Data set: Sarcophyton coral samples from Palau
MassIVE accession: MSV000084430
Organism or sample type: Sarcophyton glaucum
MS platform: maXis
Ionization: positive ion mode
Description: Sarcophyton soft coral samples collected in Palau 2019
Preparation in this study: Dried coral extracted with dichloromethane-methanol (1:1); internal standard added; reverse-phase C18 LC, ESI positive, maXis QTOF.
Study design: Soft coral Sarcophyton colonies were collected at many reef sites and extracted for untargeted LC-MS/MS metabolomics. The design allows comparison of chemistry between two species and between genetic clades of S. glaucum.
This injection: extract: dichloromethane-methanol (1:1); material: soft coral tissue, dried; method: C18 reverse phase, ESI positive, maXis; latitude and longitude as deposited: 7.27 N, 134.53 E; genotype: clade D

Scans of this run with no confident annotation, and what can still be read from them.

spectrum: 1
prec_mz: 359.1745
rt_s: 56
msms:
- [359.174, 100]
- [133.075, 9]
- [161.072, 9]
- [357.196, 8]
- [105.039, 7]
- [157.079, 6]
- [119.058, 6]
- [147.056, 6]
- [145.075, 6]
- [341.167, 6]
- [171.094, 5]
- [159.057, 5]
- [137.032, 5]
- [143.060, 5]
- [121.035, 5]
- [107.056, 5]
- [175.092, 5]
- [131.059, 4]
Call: No formula scored well. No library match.

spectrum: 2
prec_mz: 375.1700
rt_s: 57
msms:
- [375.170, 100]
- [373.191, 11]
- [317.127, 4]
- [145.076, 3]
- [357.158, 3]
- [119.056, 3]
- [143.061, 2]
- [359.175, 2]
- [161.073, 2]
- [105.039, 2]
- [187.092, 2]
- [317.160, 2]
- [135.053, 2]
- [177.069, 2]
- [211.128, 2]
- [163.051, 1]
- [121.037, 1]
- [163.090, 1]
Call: Losses from the precursor: H2O to 357.158. No formula scored well. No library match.

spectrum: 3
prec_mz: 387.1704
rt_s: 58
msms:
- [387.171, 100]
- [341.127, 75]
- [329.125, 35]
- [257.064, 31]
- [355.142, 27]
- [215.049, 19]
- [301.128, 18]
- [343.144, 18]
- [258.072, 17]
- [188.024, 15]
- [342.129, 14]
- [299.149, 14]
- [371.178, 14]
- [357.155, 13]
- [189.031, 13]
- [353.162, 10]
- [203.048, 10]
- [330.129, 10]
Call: Best ion formula, uncertain: C24H23N2O3+. This scan alone may not settle the call.

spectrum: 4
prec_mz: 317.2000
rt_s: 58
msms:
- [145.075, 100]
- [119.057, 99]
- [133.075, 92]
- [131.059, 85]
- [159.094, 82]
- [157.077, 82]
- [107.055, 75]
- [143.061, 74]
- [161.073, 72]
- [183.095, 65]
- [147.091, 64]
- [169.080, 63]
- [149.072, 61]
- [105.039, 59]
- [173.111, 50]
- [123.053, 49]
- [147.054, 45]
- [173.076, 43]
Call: No formula scored well. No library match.

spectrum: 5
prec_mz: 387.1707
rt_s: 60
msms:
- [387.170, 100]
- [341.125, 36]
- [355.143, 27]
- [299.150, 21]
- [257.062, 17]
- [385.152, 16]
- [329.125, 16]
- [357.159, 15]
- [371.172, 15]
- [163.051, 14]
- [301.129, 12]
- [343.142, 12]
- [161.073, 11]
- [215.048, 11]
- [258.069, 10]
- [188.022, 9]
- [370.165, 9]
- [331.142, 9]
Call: Best ion formula, uncertain: C24H23N2O3+. Another ion of the same compound would help confirm this.

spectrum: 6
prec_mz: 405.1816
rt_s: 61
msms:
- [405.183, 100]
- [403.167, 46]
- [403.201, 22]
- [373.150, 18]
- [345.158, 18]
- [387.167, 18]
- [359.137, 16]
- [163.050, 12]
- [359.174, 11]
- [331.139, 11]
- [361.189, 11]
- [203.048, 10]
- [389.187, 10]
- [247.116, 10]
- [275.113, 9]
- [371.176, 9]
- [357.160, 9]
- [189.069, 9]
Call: Best ion formula, uncertain: C24H25N2O4+.

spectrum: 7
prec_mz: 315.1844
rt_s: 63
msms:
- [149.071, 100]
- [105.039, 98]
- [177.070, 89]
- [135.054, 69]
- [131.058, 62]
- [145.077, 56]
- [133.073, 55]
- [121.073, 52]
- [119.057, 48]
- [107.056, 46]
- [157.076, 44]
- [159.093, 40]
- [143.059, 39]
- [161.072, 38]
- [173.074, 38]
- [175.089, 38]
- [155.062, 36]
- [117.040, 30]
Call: No formula scored well. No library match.

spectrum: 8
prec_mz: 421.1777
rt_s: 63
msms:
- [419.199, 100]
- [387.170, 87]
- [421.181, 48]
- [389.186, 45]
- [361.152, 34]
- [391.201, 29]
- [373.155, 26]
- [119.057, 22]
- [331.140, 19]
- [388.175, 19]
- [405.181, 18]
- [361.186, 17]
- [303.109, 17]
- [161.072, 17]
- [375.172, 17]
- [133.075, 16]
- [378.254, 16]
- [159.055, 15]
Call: Losses from the precursor: CH2O2 to 375.172. No formula scored well. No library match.

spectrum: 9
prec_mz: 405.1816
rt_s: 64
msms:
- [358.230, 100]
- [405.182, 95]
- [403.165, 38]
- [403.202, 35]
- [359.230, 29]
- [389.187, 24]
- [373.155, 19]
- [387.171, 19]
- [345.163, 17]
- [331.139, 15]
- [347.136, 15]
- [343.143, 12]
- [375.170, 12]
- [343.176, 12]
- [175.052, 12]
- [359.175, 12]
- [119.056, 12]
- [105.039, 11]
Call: Best ion formula, uncertain: C24H25N2O4+. This scan alone may not settle the call.

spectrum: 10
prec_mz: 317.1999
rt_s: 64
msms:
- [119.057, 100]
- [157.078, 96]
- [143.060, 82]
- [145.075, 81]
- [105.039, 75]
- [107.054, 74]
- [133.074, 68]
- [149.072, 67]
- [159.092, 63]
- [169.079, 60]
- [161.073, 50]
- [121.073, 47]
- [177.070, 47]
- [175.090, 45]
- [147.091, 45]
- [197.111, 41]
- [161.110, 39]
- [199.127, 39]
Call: No formula scored well. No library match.

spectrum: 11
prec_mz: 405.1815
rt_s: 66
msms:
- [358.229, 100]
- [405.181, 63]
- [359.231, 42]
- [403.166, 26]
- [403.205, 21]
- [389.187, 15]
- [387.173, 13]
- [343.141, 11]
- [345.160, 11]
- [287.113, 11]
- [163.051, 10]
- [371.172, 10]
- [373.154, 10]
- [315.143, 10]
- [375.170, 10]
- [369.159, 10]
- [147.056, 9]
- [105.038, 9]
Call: Best ion formula, uncertain: C24H25N2O4+. This scan alone may not settle the call.

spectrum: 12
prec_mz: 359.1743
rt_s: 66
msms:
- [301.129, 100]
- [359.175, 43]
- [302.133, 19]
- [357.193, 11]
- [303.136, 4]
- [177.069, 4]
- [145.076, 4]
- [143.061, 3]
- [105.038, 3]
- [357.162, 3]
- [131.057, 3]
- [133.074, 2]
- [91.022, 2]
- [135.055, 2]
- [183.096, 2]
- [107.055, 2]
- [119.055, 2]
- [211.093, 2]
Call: Reads as metal adduct ion. Estimated probability 0.56.

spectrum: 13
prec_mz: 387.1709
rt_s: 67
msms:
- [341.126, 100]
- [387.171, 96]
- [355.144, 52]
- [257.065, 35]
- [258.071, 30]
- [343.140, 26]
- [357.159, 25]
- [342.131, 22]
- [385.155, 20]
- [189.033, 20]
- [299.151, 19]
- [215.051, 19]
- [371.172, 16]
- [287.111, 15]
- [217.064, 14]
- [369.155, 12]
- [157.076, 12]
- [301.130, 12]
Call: Best ion formula, uncertain: C24H23N2O3+. Another ion of the same compound would help confirm this.

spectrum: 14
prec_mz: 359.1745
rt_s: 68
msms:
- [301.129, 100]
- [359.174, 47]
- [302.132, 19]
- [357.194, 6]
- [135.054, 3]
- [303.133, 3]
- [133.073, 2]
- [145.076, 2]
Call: Reads as metal adduct ion. Estimated probability 0.56.

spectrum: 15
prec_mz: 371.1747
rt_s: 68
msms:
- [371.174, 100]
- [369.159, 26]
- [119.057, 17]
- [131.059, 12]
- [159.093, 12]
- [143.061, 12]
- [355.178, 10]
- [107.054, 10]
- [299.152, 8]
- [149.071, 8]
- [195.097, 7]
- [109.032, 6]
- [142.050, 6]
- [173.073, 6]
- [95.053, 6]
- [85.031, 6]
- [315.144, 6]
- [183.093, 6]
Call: Fragments with one fitting formula: 142.050 C6H8NO3+. No formula scored well. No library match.

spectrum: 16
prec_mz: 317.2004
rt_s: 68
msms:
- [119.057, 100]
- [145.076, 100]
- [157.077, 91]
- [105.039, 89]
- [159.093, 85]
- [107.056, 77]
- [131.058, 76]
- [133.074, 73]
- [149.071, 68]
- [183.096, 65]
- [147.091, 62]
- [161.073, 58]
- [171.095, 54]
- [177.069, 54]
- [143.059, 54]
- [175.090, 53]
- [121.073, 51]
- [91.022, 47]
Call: No formula scored well. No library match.

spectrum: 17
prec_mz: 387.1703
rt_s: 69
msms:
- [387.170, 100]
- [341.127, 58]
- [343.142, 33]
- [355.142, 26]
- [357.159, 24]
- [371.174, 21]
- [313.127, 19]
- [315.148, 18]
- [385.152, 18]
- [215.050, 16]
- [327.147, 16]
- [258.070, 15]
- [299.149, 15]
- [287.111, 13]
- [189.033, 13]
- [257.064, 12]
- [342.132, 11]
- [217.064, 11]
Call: Losses from the precursor: CH2O to 357.159, C2H6O to 341.127. No formula scored well. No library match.

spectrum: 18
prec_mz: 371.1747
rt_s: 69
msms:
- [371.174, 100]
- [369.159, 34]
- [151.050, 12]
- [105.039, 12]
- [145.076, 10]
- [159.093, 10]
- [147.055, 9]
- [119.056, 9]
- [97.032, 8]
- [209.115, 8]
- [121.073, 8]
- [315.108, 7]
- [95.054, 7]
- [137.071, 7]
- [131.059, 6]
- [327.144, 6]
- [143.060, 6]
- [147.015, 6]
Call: Fragments with one fitting formula: 137.071 C7H9N2O+. No formula scored well. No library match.

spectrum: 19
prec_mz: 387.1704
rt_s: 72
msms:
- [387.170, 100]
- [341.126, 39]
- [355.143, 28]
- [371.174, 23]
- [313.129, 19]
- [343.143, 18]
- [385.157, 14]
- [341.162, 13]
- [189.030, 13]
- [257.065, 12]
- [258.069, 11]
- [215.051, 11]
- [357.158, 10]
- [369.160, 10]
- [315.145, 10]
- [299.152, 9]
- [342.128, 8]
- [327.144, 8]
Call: Losses from the precursor: H2O to 369.160, CH2O to 357.158, CH4O to 355.143. No formula scored well. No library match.

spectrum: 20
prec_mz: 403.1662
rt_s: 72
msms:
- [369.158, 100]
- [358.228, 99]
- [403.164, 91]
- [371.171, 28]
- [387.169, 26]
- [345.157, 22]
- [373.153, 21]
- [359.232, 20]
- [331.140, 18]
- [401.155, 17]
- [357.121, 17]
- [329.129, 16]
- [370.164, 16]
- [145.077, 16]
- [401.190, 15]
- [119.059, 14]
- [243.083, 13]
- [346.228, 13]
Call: No formula scored well. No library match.

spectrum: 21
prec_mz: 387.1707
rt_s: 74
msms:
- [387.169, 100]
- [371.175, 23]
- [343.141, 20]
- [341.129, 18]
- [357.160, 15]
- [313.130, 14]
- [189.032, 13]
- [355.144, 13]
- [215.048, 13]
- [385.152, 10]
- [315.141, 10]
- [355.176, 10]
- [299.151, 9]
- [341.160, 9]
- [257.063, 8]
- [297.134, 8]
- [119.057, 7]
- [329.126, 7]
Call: Losses from the precursor: CH2O to 357.160, CH4O to 355.144, C2H6O to 341.129. No formula scored well. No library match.

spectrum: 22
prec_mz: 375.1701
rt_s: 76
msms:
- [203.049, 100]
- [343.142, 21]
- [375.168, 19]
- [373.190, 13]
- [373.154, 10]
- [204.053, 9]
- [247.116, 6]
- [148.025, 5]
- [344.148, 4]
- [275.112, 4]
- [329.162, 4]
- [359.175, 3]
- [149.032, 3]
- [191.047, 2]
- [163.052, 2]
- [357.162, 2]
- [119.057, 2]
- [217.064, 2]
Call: Losses from the precursor: CH4O to 343.142. Formula candidates: C15H27N4O5S+ (score 0.14, explains 59%). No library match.

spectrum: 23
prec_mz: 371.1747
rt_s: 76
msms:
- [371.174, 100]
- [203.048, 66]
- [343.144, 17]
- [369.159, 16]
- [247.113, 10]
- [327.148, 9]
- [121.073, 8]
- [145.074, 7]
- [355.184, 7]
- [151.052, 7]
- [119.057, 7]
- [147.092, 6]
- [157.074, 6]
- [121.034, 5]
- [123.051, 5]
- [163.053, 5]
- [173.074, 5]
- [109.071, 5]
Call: Losses from the precursor: C2H4 to 343.144. No formula scored well. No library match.

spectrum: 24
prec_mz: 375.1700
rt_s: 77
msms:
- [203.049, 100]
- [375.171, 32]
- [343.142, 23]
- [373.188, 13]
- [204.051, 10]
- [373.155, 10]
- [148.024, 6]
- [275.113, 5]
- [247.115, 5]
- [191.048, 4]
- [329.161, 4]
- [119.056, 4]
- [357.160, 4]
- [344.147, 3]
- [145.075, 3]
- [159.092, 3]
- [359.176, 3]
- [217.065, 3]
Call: Formula candidates: C15H27N4O5S+ (score 0.10, explains 54%). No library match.

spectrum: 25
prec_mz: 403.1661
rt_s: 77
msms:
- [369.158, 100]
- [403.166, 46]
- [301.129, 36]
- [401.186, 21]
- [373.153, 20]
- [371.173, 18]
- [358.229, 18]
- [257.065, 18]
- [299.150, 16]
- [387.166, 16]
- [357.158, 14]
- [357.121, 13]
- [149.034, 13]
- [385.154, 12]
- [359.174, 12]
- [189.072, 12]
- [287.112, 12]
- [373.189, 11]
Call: Losses from the precursor: H2O to 385.154, CO2 to 359.174. No formula scored well. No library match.
